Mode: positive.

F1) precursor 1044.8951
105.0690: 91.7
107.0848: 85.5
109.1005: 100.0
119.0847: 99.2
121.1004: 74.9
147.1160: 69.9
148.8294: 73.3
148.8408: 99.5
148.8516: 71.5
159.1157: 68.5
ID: Likely formula C68H114O6 ([M+NH4]+, ion C68H118NO6+). Confidence 0.76. Observed at 889 s. CE 27.
Annotated peaks: m/z 159.1157 C12H15+ | m/z 147.1160 C11H15+ | m/z 121.1004 C9H13+ | m/z 119.0847 C9H11+ | m/z 109.1005 C8H13+ | m/z 107.0848 C8H11+ | m/z 105.0690 C8H9+

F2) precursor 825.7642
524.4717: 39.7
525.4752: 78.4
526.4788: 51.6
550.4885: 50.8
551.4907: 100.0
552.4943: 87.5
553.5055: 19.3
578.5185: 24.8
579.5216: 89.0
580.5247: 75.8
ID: Best ion formula, uncertain: C50H101N2O6+. Another ion of the same compound would help confirm this. Observed at 895 s. CE 27.

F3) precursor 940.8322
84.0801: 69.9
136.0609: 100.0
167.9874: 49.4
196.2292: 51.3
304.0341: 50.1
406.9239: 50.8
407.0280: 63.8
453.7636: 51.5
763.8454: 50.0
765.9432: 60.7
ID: Best ion formula, uncertain: C60H110NO6+. Some main peaks are unassigned, so the spectrum may be mixed. Observed at 897 s. CE 27.

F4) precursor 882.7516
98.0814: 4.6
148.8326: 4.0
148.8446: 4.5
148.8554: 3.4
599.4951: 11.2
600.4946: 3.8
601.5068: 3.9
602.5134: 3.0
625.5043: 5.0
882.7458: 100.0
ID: The ion is C54H101NNaO6+. Another ion of the same compound would help confirm this. Observed at 897 s. CE 27.

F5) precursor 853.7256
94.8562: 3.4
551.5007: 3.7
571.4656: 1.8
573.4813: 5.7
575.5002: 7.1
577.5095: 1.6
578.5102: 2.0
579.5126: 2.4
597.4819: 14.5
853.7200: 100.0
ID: Likely formula C53H98O6 ([M+Na]+, ion C53H98NaO6+). Confidence 0.89. Observed at 898 s. CE 27.
Annotated peaks: m/z 853.7200 C53H98NaO6+ (precursor) | m/z 597.4819 C37H66NaO4+ | m/z 575.5002 C37H67O4+ | m/z 573.4813 C35H66NaO4+ | m/z 571.4656 C35H64NaO4+ | m/z 551.5007 C35H67O4+

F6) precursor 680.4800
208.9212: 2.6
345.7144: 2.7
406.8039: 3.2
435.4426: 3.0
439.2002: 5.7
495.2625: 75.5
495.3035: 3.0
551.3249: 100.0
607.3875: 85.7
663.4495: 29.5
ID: Likely Tris(2,4-di-tert-butylphenyl)phosphate, CC(C)(C)c1ccc(OP(=O)(Oc2ccc(C(C)(C)C)cc2C(C)(C)C)Oc2ccc(C(C)(C)C)cc2C(C)(C)C)c(C(C)(C)C)c1 or a close isomer (C42H63O4P, [M+NH4]+). Class: Organic phosphoric acids and derivatives. Confidence 0.75. Observed at 899 s. CE 27.
Annotated peaks: m/z 663.4495 C42H64O4P+ (NH3 lost) | m/z 607.3875 C38H56O4P+ (C4H11N lost) | m/z 551.3249 C34H48O4P+ | m/z 495.2625 C30H40O4P+ | m/z 439.2002 C26H32O4P+
Structure candidates for C42H63O4P [M+NH4]+, most likely first: Tris(2,4-di-tert-butylphenyl)phosphate, CC(C)(C)c1ccc(OP(=O)(Oc2ccc(C(C)(C)C)cc2C(C)(C)C)Oc2ccc(C(C)(C)C)cc2C(C)(C)C)c(C(C)(C)C)c1 (40%) | tris(3,5-ditert-butylphenyl) phosphate, CC(C)(C)c1cc(OP(=O)(Oc2cc(C(C)(C)C)cc(C(C)(C)C)c2)Oc2cc(C(C)(C)C)cc(C(C)(C)C)c2)cc(C(C)(C)C)c1 (4%) | something else (56%)

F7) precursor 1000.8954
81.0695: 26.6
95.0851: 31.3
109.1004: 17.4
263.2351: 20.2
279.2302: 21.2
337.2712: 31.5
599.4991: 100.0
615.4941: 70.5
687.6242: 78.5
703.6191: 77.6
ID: Best ion formula, uncertain: C63H118NO7+. Observed at 900 s. CE 27.
Annotated peaks: m/z 703.6191 C45H83O5+ | m/z 687.6242 C45H83O4+ | m/z 615.4941 C39H67O5+ | m/z 599.4991 C39H67O4+ | m/z 337.2712 C21H37O3+ | m/z 279.2302 C18H31O2+ | m/z 263.2351 C18H31O+ | m/z 109.1004 C8H13+ | m/z 95.0851 C7H11+ | m/z 81.0695 C6H9+

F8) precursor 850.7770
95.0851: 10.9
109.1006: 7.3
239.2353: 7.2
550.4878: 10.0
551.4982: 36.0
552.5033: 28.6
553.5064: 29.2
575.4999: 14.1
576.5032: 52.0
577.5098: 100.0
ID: Best ion formula, uncertain: C53H102NO6+. The selected precursor is its M+2 isotope peak. Observed at 901 s. CE 27.

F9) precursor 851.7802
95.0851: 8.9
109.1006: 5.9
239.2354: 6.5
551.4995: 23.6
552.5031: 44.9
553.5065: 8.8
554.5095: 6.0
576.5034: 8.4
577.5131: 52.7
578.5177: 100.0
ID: The ion is C52H103N2O6+. Another ion of the same compound would help confirm this. Observed at 902 s. CE 27.

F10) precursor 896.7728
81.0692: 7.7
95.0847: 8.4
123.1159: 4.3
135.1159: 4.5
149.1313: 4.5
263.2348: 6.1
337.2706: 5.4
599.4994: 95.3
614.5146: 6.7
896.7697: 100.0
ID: Best ion formula, uncertain: C57H102NO6+. Observed at 921 s. CE 27.
Annotated peaks: m/z 896.7697 C57H102NO6+ (precursor) | m/z 599.4994 C39H67O4+ | m/z 263.2348 C18H31O+ | m/z 149.1313 C11H17+ | m/z 135.1159 C10H15+ | m/z 123.1159 C9H15+ | m/z 95.0847 C7H11+ | m/z 81.0692 C6H9+

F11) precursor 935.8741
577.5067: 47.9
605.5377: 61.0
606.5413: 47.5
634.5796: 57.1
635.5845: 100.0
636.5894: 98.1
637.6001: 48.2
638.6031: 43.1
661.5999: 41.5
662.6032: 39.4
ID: The ion is C58H115N2O6+. Another ion of the same compound would help confirm this. Confidence 0.98. Observed at 940 s. CE 27.
Annotated peaks: m/z 662.6032 C42H80NO4+ | m/z 638.6031 C40H80NO4+ | m/z 636.5894 C40H78NO4+ | m/z 606.5413 C38H72NO4+

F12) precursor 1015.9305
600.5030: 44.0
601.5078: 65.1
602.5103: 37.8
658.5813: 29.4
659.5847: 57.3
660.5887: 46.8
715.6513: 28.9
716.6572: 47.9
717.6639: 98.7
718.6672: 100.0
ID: Unassigned. Observed at 962 s. CE 27.

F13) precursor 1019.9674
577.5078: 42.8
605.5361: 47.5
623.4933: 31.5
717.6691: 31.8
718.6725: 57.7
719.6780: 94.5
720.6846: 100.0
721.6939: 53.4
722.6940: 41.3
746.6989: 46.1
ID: The ion is C64H127N2O6+. Another ion of the same compound would help confirm this. Observed at 1003 s. CE 27.

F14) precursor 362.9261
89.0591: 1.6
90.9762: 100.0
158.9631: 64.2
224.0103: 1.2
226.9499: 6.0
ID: Likely salt cluster ion: C5H5O10Na6+. Confidence 0.94. Observed at 1008 s. CE 27.

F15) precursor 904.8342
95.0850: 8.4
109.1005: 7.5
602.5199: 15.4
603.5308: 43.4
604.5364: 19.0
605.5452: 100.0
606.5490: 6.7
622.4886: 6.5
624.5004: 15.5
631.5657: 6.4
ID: Likely formula C57H106O6 ([M+NH4]+, ion C57H110NO6+). Confidence 0.97. The spectrum may be mixed. Observed at 1027 s. CE 27.
Annotated peaks: m/z 605.5452 C39H73O4+ | m/z 603.5308 C39H71O4+ | m/z 109.1005 C8H13+ | m/z 95.0850 C7H11+

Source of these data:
Organism: Helicoverpa armigera
MS platform: Thermo Fusion Tribrid Orbitrap
Study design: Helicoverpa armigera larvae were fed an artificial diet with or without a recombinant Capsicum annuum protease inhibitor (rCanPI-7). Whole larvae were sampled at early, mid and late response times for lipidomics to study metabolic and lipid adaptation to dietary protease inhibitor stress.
Medium: artificial diet
Method: positive mode
Treatment: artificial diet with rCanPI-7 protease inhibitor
Time: early response (0.5-6 h)
Material: whole larvae
Dataset: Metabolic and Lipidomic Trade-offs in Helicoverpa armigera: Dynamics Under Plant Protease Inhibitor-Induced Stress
